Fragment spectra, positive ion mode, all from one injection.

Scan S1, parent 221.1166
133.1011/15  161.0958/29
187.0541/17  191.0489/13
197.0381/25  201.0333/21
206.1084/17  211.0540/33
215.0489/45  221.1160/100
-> Best ion formula, uncertain: C13H17O3+. Retention 11.8 min.

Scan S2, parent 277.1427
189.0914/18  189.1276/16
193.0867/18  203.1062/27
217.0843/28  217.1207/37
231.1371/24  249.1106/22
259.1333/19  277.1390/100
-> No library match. No formula scored well. Precursor loses C2H4 to 249.1106, CH2O2 to 231.1371, C2H4O2 to 217.1207. Retention 11.8 min.

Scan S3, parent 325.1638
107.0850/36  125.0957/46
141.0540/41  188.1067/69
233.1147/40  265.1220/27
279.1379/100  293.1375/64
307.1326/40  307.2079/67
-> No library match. No formula scored well. Precursor loses CH4O to 293.1375. Small ions: 141.0540 C7H9O3+, 125.0957 C8H13O+, 107.0850 C8H11+. Retention 12.1 min.

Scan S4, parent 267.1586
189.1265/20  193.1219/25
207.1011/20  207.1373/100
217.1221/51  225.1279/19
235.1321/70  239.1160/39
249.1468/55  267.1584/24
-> C15H23O4+; most likely C15H22O4 as [M+H]+. No structure assigned. Retention 12.0 min.
Assigned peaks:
  267.1584 C15H23O4+ precursor
  235.1321 C14H19O3+ loss of CH4O
  217.1221 C14H17O2+ loss of CH6O2
  207.1373 C13H19O2+ loss of C2H4O2
  207.1011 C12H15O3+ loss of C3H8O
  193.1219 C12H17O2+ loss of C3H6O2
  189.1265 C13H17O+ loss of C2H6O3

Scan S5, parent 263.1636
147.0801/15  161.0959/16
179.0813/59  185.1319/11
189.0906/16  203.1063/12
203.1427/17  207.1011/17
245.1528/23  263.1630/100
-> Composition C16H23O3+; not identified further. Retention 11.8 min.
Assigned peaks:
  263.1630 C16H23O3+ precursor
  245.1528 C16H21O2+ loss of H2O
  207.1011 C12H15O3+ loss of C4H8
  203.1427 C14H19O+ loss of C2H4O2
  203.1063 C13H15O2+ loss of C3H8O
  189.0906 C12H13O2+ loss of C4H10O
  185.1319 C14H17+ loss of C2H6O3
  161.0959 C11H13O+
  147.0801 C10H11O+

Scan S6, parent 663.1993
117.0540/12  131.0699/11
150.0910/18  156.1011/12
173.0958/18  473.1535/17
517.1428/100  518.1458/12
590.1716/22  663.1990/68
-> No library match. No formula scored well. Small ions: 156.1011 C8H14NO2+, 150.0910 C9H12NO+, 131.0699 C6H11O3+, 117.0540 C5H9O3+. Retention 12.2 min.

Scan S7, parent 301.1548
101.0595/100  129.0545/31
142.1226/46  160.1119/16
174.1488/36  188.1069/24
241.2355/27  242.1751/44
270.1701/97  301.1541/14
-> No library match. No formula scored well. Small ions: 160.1119 C11H14N+, 142.1226 C8H16NO+, 129.0545 C6H9O3+, 101.0595 C5H9O2+. Retention 12.6 min.

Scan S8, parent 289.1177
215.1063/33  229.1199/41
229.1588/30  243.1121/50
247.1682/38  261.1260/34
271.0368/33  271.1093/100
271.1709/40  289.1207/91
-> Best ion formula, uncertain: C15H17N2O4+. Retention 12.0 min.

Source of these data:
Source given for the study: environmental samples
MS platform: Q Exactive
Preparation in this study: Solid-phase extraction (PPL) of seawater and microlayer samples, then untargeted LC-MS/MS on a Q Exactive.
This injection: material: dissolved organic matter; setting: seaspray mesocosm; extract: solid-phase extraction (PPL)
Study: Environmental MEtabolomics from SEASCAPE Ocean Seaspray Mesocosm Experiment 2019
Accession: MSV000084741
